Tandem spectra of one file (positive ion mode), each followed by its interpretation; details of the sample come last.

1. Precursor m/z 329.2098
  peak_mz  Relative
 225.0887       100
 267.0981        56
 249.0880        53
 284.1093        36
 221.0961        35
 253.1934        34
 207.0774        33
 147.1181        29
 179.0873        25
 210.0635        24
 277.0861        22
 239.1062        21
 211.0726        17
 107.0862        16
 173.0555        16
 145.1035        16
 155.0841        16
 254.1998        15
Ion formula probably C21H29O3+. Some main peaks are unassigned, so the spectrum may be mixed. Retention time: 4.1 min.

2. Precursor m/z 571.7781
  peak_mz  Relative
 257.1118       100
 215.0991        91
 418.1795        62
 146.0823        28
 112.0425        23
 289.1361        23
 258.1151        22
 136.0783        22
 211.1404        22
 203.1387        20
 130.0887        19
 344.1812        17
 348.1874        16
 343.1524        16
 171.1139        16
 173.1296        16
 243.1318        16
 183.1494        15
No annotation. Retention time: 3.4 min.

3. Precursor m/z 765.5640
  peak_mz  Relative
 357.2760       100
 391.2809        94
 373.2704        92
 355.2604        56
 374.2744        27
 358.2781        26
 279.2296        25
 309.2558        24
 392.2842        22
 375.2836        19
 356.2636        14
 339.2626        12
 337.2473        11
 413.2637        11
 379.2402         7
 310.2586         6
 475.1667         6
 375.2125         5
Ion formula probably C48H77O7+. This spectrum alone may not be enough to confirm it. Retention time: 5.9 min.

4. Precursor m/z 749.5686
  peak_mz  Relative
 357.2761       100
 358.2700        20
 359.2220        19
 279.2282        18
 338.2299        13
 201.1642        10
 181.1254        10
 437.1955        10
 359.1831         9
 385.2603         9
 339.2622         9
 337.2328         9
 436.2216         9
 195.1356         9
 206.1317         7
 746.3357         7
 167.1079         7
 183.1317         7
Ion formula probably C48H77O6+. Retention time: 5.8 min.

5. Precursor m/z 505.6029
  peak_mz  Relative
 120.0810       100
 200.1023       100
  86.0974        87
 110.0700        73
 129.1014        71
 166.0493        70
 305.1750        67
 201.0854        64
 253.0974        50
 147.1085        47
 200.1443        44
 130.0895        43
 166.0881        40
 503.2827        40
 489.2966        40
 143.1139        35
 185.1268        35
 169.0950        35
By mass alone: 120.0810 C8H10N+, 86.0974 C5H12N+. Retention time: 3.5 min.

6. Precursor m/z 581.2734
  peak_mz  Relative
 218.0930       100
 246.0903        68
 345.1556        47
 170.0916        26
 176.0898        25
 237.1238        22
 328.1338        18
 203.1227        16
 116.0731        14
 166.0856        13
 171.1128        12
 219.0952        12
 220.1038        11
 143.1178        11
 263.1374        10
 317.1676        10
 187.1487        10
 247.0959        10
No annotation. Retention time: 3.7 min.

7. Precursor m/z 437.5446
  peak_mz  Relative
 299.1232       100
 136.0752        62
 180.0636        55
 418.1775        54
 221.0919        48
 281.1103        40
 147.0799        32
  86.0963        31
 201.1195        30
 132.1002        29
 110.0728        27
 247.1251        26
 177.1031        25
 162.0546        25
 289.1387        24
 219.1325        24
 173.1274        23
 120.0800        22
By mass alone: 86.0963 C5H12N+. Retention time: 3.2 min.

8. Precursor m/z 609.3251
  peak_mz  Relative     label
 359.1556       100 C14H23N4O7+
 466.2312        71 C26H32N3O5+
 467.2339        34
 360.1649        20 C14H24N4O7+•
 361.1646        19
 468.2546        19 C31H34NO3+
 299.1363        18 C12H19N4O5+
 110.0701        18
 458.2655        17 C25H36N3O5+
 180.1003        15
  84.0451        15 C4H6NO+
 213.1167        14 C14H15NO+•
 343.1647        13 C19H23N2O4+
 229.1507        13
 120.0784        13
 206.1189        12 C12H16NO2+
 358.1564        12 C22H20N3O2+
 331.1634        12
Ion formula probably C33H45N4O7+. This spectrum alone may not be enough to confirm it. Retention time: 4.2 min.

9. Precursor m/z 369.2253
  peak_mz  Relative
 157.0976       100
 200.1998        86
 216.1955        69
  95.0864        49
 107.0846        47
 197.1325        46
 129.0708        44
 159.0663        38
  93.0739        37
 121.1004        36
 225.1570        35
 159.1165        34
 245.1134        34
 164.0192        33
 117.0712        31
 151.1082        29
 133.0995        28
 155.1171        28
Ion C20H33O6+, likely [M+H]+ of C20H32O6; structure open. Some main peaks are unassigned, so the spectrum may be mixed. Retention time: 4.8 min.

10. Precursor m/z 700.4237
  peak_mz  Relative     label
 429.2686       100
 197.1281        67 C10H17N2O2+
 233.1482        53
 169.1329        47 C9H17N2O+
 298.1745        34
 430.2710        29
 284.1573        28 C8H22N5O6+
 185.0895        25
 185.1284        25 C9H17N2O2+
 201.1234        22 C9H17N2O3+
 266.1447        22 C8H20N5O5+
 700.4193        21 C32H58N7O10+ (precursor)
 468.2846        19
 551.3206        19
 228.1348        17 C10H18N3O3+
 516.2972        16
 136.0778        16
 339.2026        15
Ion formula probably C32H58N7O10+. Retention time: 3.7 min.

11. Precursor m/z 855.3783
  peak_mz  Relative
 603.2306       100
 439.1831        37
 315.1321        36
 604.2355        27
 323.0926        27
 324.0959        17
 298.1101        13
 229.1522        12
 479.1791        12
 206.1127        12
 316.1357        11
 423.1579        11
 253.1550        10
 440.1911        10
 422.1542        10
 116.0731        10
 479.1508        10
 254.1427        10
Unknown. Retention time: 4.1 min.

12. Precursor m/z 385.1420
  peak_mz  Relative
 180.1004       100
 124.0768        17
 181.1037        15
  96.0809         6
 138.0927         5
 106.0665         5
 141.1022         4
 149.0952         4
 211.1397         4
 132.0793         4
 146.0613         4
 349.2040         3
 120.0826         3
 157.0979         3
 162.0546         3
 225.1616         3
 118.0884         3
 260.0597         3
By mass alone: 124.0768 C7H10NO+, 96.0809 C6H10N+. Retention time: 3.8 min.

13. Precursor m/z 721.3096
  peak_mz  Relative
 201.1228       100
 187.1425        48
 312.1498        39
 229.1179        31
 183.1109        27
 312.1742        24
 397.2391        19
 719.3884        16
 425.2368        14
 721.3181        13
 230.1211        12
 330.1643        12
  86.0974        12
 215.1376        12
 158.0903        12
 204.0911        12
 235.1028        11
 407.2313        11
By mass alone: 86.0974 C5H12N+. Retention time: 3.6 min.

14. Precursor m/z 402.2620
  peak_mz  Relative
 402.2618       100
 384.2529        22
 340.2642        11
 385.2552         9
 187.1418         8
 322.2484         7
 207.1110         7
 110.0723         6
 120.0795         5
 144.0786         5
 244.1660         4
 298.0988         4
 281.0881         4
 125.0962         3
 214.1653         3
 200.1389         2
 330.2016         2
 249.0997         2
Precursor loses H2O to 384.2529. Retention time: 3.8 min.

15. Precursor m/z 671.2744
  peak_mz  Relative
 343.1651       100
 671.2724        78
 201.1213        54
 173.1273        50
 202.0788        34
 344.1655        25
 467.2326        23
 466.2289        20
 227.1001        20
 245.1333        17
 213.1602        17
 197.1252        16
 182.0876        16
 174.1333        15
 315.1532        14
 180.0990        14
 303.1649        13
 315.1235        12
Unassigned. Retention time: 3.9 min.

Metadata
Sample origin: Mus musculus
Acquired on: maXis 4G
Preparation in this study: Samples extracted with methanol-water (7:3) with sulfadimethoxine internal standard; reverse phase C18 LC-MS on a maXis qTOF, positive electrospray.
Material: feces
Treatment: glycocholic acid gavage
Extract: methanol-water (7:3)
Study: Bile acids gavage experiment
Keywords: bile acids, mice
MassIVE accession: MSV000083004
